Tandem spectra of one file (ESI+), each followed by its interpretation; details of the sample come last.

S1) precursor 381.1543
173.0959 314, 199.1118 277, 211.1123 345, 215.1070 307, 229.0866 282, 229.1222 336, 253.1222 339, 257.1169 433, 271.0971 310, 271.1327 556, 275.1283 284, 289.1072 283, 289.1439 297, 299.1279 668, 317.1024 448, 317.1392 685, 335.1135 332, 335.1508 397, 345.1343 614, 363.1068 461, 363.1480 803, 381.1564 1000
Ion C19H25O8+, likely [M+H]+ of C19H24O8; structure open. Confidence 0.99. Elutes at 254 s.
Fragment ions: 381.1564 precursor | 345.1343 C19H21O6+ loss of 2 H2O | 335.1135 C17H19O7+ loss of C2H6O | 317.1392 C18H21O5+ loss of CH2O2 + H2O | 317.1024 C17H17O6+ loss of C2H8O2 | 299.1279 C18H19O4+ loss of CH6O4 | 289.1439 C17H21O4+ loss of C2H4O4 | 289.1072 C16H17O5+ loss of C3H8O3 | 275.1283 C16H19O4+ | 271.1327 C17H19O3+ | 271.0971 C16H15O4+ | 257.1169 C16H17O3+ | 253.1222 C17H17O2+ | 229.1222 C15H17O2+ | 229.0866 C14H13O3+ | 215.1070 C14H15O2+ | 211.1123 C15H15O+ | 199.1118 C14H15O+ | 173.0959 C12H13O+

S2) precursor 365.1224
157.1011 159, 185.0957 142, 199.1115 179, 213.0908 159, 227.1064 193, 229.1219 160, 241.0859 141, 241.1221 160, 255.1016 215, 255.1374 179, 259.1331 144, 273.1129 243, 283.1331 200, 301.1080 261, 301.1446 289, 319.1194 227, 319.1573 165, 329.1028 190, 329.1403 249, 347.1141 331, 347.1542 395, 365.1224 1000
Ion formula probably C18H21O8+. Confidence 0.85. Elutes at 248 s.
Fragment ions: 365.1224 precursor | 329.1028 C18H17O6+ loss of 2 H2O | 301.1080 C17H17O5+ loss of CH2O2 + H2O | 273.1129 C16H17O4+ loss of C2H4O4 | 259.1331 C16H19O3+ | 255.1016 C16H15O3+ | 241.1221 C16H17O2+ | 241.0859 C15H13O3+ | 229.1219 C15H17O2+ | 227.1064 C15H15O2+ | 213.0908 C14H13O2+ | 199.1115 C14H15O+ | 185.0957 C13H13O+ | 157.1011 C12H13+

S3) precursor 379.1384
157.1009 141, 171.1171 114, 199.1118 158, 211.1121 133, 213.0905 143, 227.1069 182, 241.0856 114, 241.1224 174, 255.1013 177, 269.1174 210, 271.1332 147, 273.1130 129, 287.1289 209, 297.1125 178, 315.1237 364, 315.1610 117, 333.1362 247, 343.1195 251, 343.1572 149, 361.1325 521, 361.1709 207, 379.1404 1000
The ion is C19H23O8+. Confidence 0.98. Elutes at 242 s.
Fragment ions: 379.1404 precursor | 315.1237 C18H19O5+ loss of CH2O2 + H2O | 297.1125 C18H17O4+ loss of CH6O4 | 273.1130 C16H17O4+ | 271.1332 C17H19O3+ | 269.1174 C17H17O3+ | 255.1013 C16H15O3+ | 241.1224 C16H17O2+ | 241.0856 C15H13O3+ | 227.1069 C15H15O2+ | 213.0905 C14H13O2+ | 211.1121 C15H15O+ | 199.1118 C14H15O+ | 171.1171 C13H15+ | 157.1009 C12H13+

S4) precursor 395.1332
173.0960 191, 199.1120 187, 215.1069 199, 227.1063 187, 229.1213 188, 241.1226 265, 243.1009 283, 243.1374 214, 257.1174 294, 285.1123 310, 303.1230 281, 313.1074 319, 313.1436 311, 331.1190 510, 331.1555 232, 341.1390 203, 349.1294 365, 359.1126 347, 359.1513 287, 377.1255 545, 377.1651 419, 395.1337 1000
Ion C19H23O9+, likely [M+H]+ of C19H22O9; structure open. Confidence 0.89. Elutes at 243 s.
Fragment ions: 395.1337 precursor | 359.1126 C19H19O7+ loss of 2 H2O | 349.1294 C18H21O7+ loss of CH2O2 | 313.1074 C18H17O5+ loss of CH6O4 | 303.1230 C17H19O5+ loss of C2H4O4 | 285.1123 C17H17O4+ | 257.1174 C16H17O3+ | 243.1374 C16H19O2+ | 243.1009 C15H15O3+ | 241.1226 C16H17O2+ | 227.1063 C15H15O2+ | 215.1069 C14H15O2+ | 199.1120 C14H15O+ | 173.0960 C12H13O+

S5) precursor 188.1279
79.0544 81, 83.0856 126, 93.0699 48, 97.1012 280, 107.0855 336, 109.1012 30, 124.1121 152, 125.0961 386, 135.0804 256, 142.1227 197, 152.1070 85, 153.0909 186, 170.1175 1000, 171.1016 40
Tentatively 9-amino-9-oxononanoic acid, NC(=O)CCCCCCCC(=O)O (C9H17NO3, [M+H]+). Class: Fatty Acyls. Confidence 0.53. Elutes at 246 s.
Fragment ions: 171.1016 C9H15O3+ loss of NH3 | 170.1175 C9H16NO2+ loss of H2O | 153.0909 C9H13O2+ loss of H2O + NH3 | 152.1070 C9H14NO+ loss of 2 H2O | 142.1227 C8H16NO+ loss of CH2O2 | 135.0804 C9H11O+ loss of 2 H2O + NH3 | 125.0961 C8H13O+ loss of CH5NO2 | 124.1121 C8H14N+ loss of CH2O2 + H2O | 107.0855 C8H11+ loss of CH7NO3 | 97.1012 C7H13+ loss of C2H5NO3 | 93.0699 C7H9+ loss of C2H9NO3 | 83.0856 C6H11+ | 79.0544 C6H7+
Possible structures for C9H17NO3 [M+H]+ (probability): 9-amino-9-oxononanoic acid, NC(=O)CCCCCCCC(=O)O (0.53) | 8-amino-7-oxononanoic acid, CC(N)C(=O)CCCCCC(=O)O (0.07) | 8-amino-2-methyl-8-oxooctanoic acid, CC(CCCCCC(N)=O)C(=O)O (0.05) | something else (0.35)

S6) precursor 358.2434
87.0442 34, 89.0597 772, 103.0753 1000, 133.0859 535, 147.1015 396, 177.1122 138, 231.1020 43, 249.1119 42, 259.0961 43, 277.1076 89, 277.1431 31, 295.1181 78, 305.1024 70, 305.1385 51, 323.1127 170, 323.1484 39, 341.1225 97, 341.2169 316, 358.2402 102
Tentatively COCCOCCOCCOCCOCCOCCOCCO or a related isomer (C15H32O8, [M+NH4]+). Confidence 0.51. Elutes at 240 s.
Fragment ions: 358.2402 precursor | 341.2169 C15H33O8+ loss of NH3 | 177.1122 C8H17O4+ | 147.1015 C7H15O3+ | 133.0859 C6H13O3+ | 103.0753 C5H11O2+ | 89.0597 C4H9O2+
Possible structures for C15H32O8 [M+NH4]+ (probability): COCCOCCOCCOCCOCCOCCOCCO (0.40) | something else (0.60)

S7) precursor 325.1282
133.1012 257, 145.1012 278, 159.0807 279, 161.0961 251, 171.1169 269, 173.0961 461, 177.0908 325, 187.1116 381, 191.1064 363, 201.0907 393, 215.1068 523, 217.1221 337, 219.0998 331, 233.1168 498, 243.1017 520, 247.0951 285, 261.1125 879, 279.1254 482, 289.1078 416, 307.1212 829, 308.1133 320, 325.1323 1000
Mass differences fit 2 H2O to 289.1078, CH2O2 + H2O to 261.1125. Fragments with one fitting formula: 145.1012 C11H13+, 133.1012 C10H13+. No formula scored well. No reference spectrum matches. Elutes at 250 s.

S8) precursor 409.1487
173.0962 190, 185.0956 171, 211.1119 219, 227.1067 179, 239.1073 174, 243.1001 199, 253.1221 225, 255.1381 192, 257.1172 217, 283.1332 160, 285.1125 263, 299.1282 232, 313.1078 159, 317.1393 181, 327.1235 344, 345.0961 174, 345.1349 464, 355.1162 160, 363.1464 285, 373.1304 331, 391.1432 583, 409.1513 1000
The ion is C20H25O9+. Confidence 1.00. Elutes at 237 s.
Fragment ions: 409.1513 precursor | 345.0961 C18H17O7+ loss of C2H8O2 | 327.1235 C19H19O5+ loss of CH6O4 | 317.1393 C18H21O5+ loss of C2H4O4 | 313.1078 C18H17O5+ loss of C2H8O4 | 299.1282 C18H19O4+ | 285.1125 C17H17O4+ | 283.1332 C18H19O3+ | 257.1172 C16H17O3+ | 255.1381 C17H19O2+ | 253.1221 C17H17O2+ | 239.1073 C16H15O2+ | 227.1067 C15H15O2+ | 211.1119 C15H15O+ | 185.0956 C13H13O+ | 173.0962 C12H13O+

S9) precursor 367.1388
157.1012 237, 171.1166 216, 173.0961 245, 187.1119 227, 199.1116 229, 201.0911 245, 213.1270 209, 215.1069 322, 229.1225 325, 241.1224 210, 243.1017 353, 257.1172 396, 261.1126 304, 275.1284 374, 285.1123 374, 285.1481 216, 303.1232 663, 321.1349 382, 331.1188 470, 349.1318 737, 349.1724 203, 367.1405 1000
Ion C18H23O8+, likely [M+H]+ of C18H22O8; structure open. Confidence 0.87. Elutes at 247 s.
Fragment ions: 367.1405 precursor | 331.1188 C18H19O6+ loss of 2 H2O | 303.1232 C17H19O5+ loss of CH2O2 + H2O | 285.1123 C17H17O4+ loss of CH6O4 | 275.1284 C16H19O4+ loss of C2H4O4 | 261.1126 C15H17O4+ | 257.1172 C16H17O3+ | 243.1017 C15H15O3+ | 241.1224 C16H17O2+ | 229.1225 C15H17O2+ | 215.1069 C14H15O2+ | 213.1270 C15H17O+ | 201.0911 C13H13O2+ | 199.1116 C14H15O+ | 187.1119 C13H15O+ | 173.0961 C12H13O+ | 171.1166 C13H15+ | 157.1012 C12H13+

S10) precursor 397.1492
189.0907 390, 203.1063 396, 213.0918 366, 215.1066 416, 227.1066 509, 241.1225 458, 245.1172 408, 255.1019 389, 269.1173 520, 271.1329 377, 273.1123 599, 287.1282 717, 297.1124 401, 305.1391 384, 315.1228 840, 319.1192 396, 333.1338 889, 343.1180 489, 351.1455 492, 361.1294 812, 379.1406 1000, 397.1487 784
Ion C19H25O9+, likely [M+H]+ of C19H24O9; structure open. Confidence 0.96. Elutes at 249 s.
Fragment ions: 397.1487 precursor | 361.1294 C19H21O7+ loss of 2 H2O | 343.1180 C19H19O6+ loss of 3 H2O | 333.1338 C18H21O6+ loss of CH2O2 + H2O | 315.1228 C18H19O5+ loss of CH6O4 | 305.1391 C17H21O5+ loss of C2H4O4 | 297.1124 C18H17O4+ | 287.1282 C17H19O4+ | 273.1123 C16H17O4+ | 271.1329 C17H19O3+ | 269.1173 C17H17O3+ | 255.1019 C16H15O3+ | 245.1172 C15H17O3+ | 241.1225 C16H17O2+ | 227.1066 C15H15O2+ | 215.1066 C14H15O2+ | 213.0918 C14H13O2+ | 203.1063 C13H15O2+ | 189.0907 C12H13O2+

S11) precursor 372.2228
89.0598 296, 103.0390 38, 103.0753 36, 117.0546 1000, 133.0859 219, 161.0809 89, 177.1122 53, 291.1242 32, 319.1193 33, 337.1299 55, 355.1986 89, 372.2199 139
Likely COC(=O)COCCOCCOCCOCCOCCOCCO (C15H30O9, [M+NH4]+). Class: Carboxylic acids and derivatives. Confidence 0.73. Elutes at 246 s.
Fragment ions: 372.2199 precursor | 177.1122 C8H17O4+ | 161.0809 C7H13O4+ | 133.0859 C6H13O3+ | 117.0546 C5H9O3+ | 89.0598 C4H9O2+
Possible structures for C15H30O9 [M+NH4]+ (probability): COC(=O)COCCOCCOCCOCCOCCOCCO (0.73) | O=C(O)CCOCCOCCOCCOCCOCCOCCO (0.05) | something else (0.22)

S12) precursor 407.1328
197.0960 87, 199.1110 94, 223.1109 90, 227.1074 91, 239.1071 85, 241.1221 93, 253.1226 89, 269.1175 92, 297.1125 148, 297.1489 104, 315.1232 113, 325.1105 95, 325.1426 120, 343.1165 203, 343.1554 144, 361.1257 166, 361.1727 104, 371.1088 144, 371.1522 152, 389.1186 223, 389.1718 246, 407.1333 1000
Likely calcium adduct ion: CaC18H27N2O4S+. Confidence 0.54. Elutes at 245 s.

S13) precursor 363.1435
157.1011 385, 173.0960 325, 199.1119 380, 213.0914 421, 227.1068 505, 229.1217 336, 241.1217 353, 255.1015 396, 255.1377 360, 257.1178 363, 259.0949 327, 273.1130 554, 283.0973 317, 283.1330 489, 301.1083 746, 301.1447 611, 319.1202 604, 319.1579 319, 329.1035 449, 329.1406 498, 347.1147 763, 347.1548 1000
Ion C19H23O7+, likely [M+H]+ of C19H22O7; structure open. Confidence 0.79. Elutes at 241 s.
Fragment ions: 283.1330 C18H19O3+ loss of CH4O4 | 283.0973 C17H15O4+ loss of C2H8O3 | 273.1130 C16H17O4+ loss of C3H6O3 | 257.1178 C16H17O3+ | 255.1377 C17H19O2+ | 255.1015 C16H15O3+ | 241.1217 C16H17O2+ | 229.1217 C15H17O2+ | 227.1068 C15H15O2+ | 213.0914 C14H13O2+ | 199.1119 C14H15O+ | 173.0960 C12H13O+ | 157.1011 C12H13+

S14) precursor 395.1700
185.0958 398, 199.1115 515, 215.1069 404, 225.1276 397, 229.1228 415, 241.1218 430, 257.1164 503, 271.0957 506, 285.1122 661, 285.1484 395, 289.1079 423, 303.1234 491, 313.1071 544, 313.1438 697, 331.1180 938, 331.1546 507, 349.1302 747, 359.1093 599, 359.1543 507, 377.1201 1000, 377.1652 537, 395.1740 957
Ion C20H27O8+, likely [M+H]+ of C20H26O8; structure open. Confidence 0.96. Elutes at 254 s.
Fragment ions: 395.1740 precursor | 331.1546 C19H23O5+ loss of CH2O2 + H2O | 331.1180 C18H19O6+ loss of C2H8O2 | 313.1438 C19H21O4+ loss of CH6O4 | 313.1071 C18H17O5+ loss of C2H10O3 | 303.1234 C17H19O5+ loss of C3H8O3 | 289.1079 C16H17O5+ | 285.1484 C18H21O3+ | 285.1122 C17H17O4+ | 257.1164 C16H17O3+ | 241.1218 C16H17O2+ | 229.1228 C15H17O2+ | 225.1276 C16H17O+ | 215.1069 C14H15O2+ | 199.1115 C14H15O+ | 185.0958 C13H13O+

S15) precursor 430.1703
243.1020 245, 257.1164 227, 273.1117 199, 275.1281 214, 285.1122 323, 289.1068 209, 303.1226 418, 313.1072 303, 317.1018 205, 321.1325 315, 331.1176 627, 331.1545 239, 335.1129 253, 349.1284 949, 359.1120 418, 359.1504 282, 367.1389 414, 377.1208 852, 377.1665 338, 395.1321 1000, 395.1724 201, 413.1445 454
Ion C19H28NO10+, likely [M+NH4]+ of C19H24O10; structure open. Confidence 0.97. Elutes at 244 s.
Fragment ions: 413.1445 C19H25O10+ loss of NH3 | 367.1389 C18H23O8+ loss of CH5NO2 | 359.1120 C19H19O7+ loss of H9NO3 | 349.1284 C18H21O7+ loss of CH7NO3 | 335.1129 C17H19O7+ loss of C2H9NO3 | 331.1176 C18H19O6+ loss of CH9NO4 | 321.1325 C17H21O6+ | 317.1018 C17H17O6+ | 313.1072 C18H17O5+ | 303.1226 C17H19O5+ | 289.1068 C16H17O5+ | 285.1122 C17H17O4+ | 275.1281 C16H19O4+ | 273.1117 C16H17O4+ | 257.1164 C16H17O3+

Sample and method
Source given for the study: environmental samples
MS platform: Q Exactive
Run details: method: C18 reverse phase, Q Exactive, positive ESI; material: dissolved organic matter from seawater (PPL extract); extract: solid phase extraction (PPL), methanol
Title: Lab ETNP 2017 and 2018
